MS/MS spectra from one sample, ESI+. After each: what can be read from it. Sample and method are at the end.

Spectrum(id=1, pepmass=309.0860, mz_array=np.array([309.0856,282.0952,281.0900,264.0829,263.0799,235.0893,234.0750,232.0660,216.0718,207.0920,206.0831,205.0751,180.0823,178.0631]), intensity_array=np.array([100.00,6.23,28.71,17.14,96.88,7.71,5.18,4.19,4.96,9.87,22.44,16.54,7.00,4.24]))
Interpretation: [M+H]+ of C17H12N2O4, probably Flazin, O=C(O)c1cc2c([nH]c3ccccc32)c(-c2ccc(CO)o2)n1. Retention time: 232 s.
Candidates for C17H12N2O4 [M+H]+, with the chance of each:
- Flazin, O=C(O)c1cc2c([nH]c3ccccc32)c(-c2ccc(CO)o2)n1 (79%)
- none of these (21%)
Annotated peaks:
- 205.0751: C14H9N2+ loss of C3H4O4
- 206.0831: C14H10N2+•
- 263.0799: C16H11N2O2+ loss of CH2O2
- 281.0900: C16H13N2O3+ loss of CO
- 309.0856: C17H13N2O4+ (precursor)

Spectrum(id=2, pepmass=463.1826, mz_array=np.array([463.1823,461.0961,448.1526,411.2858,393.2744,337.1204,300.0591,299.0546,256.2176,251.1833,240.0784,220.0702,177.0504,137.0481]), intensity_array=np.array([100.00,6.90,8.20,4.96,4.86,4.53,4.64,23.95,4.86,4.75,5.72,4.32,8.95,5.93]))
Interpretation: Composition C24H28N2NaO6+; not identified further. Another ion of the same compound would help confirm this. Retention time: 233 s.

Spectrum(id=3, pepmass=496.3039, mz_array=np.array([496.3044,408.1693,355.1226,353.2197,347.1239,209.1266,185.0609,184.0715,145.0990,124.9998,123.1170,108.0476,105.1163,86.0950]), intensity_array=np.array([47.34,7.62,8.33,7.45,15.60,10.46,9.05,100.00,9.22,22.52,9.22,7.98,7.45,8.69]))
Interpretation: Tentatively the lipid PC 15:0 (C23H46NO8P, [M+H]+). A better scan would help confirm this. Retention time: 237 s.
Annotated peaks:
- 123.1170: C9H15+
- 124.9998: C2H6O4P+
- 184.0715: C5H15NO4P+
- 496.3044: C23H47NO8P+ (precursor)

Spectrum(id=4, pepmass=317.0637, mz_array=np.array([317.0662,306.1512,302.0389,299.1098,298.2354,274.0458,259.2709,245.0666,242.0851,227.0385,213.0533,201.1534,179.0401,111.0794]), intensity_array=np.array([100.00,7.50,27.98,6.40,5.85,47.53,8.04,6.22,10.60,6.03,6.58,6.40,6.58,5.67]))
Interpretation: Tentative formulas, best first: C10H14N4O6P+ (score 0.10, explains 47%). Retention time: 239 s.

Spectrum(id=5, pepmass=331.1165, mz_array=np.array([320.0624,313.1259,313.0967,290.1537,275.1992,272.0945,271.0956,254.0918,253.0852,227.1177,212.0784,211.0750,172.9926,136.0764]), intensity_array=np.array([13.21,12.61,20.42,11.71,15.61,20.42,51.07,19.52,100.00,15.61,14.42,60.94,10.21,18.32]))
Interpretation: Best ion formula, uncertain: C18H19O6+. Retention time: 240 s.
Annotated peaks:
- 211.0750: C14H11O2+ loss of C4H8O4
- 253.0852: C16H13O3+ loss of C2H6O3
- 254.0918: C16H14O3+•
- 271.0956: C16H15O4+ loss of C2H4O2

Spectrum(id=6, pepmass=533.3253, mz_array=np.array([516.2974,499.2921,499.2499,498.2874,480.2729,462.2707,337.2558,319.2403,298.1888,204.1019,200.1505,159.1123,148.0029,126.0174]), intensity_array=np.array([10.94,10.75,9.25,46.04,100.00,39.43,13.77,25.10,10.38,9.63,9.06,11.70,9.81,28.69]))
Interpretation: Composition C26H49N2O7S+; not identified further. Retention time: 241 s.

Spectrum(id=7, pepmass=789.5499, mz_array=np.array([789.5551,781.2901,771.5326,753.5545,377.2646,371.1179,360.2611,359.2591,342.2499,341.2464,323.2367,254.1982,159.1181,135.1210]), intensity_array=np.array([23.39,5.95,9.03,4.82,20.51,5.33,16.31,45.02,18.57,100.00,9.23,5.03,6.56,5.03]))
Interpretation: Best ion formula, uncertain: C46H77O10+. Another ion of the same compound would help confirm this. Retention time: 256 s.

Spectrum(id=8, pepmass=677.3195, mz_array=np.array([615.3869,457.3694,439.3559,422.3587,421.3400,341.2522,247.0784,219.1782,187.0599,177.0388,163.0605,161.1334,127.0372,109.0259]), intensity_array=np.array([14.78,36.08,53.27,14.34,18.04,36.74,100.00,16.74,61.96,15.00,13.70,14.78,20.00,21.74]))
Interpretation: Unknown. Retention time: 257 s.

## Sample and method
Species: Mus musculus
Instrument: maXis
Health: autism spectrum disorder model
Study: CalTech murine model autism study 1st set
